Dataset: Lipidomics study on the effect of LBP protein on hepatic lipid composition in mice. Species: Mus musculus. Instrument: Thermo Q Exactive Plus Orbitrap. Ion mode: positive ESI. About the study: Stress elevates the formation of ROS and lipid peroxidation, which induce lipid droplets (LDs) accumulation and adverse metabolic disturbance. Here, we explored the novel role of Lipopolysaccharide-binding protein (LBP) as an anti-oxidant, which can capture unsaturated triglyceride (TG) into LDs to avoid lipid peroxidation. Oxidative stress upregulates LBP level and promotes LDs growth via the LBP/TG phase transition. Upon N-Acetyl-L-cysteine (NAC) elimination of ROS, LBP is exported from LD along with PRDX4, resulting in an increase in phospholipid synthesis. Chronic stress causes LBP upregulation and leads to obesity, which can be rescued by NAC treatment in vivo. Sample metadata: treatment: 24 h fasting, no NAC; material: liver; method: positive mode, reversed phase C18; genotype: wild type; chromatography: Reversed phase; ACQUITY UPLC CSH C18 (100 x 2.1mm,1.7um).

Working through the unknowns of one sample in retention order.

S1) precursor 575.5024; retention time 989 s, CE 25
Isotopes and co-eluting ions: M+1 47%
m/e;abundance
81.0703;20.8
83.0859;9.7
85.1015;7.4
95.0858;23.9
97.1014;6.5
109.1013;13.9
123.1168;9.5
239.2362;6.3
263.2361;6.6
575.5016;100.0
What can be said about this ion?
C37H67O4+; most likely C37H68O5 as [M+H-H2O]+. No structure assigned. Class: Glycerolipids. (p = 0.92).
Peak assignments: 575.5016: precursor; 123.1168: C9H15+; 109.1013: C8H13+; 97.1014: C7H13+; 95.0858: C7H11+; 85.1015: C6H13+; 83.0859: C6H11+; 81.0703: C6H9+

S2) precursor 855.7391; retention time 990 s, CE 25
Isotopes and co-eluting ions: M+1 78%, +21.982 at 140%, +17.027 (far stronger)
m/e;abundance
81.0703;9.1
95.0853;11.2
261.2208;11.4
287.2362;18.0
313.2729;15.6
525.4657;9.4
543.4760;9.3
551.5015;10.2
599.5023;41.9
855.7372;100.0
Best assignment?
Low-mass fragments fit 95.0853 C7H11+, 81.0703 C6H9+.

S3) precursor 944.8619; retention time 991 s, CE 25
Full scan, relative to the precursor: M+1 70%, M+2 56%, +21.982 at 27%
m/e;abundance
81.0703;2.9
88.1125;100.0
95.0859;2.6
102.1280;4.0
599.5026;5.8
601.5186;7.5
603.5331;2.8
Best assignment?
Ion formula probably C60H114NO6+. (p = 0.85).
Peak assignments: 601.5186: C39H69O4+

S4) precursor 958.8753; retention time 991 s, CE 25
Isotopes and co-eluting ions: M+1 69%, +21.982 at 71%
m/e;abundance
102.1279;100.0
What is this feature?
Ion formula probably C61H116NO6+. (p = 0.83)

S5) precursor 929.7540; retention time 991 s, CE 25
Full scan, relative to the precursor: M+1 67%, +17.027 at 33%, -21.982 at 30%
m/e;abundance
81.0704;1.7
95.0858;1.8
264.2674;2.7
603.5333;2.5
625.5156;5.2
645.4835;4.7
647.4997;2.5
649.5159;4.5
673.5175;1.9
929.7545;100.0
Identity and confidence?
C59H102NaO6+; most likely C59H102O6 as [M+Na]+. No structure assigned. Class: Glycerolipids. (p = 0.87).
Peak assignments: 929.7545: precursor; 673.5175: C43H70NaO4+; 649.5159: C41H70NaO4+; 647.4997: C41H68NaO4+; 625.5156: C39H70NaO4+; 95.0858: C7H11+; 81.0704: C6H9+

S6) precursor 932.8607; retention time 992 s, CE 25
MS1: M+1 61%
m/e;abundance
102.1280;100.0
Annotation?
Ion formula probably C59H114NO6+. (p = 0.53)

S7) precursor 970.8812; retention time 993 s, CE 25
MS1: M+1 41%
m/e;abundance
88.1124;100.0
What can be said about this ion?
Ion formula probably C62H116NO6+. A better scan would help confirm this. (p = 0.90)

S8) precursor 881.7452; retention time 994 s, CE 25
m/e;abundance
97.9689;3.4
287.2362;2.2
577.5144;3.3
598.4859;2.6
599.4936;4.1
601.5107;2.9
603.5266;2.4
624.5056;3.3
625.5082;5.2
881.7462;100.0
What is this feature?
Ion formula probably C55H100NaO6+. The selected precursor is its M+2 isotope peak.
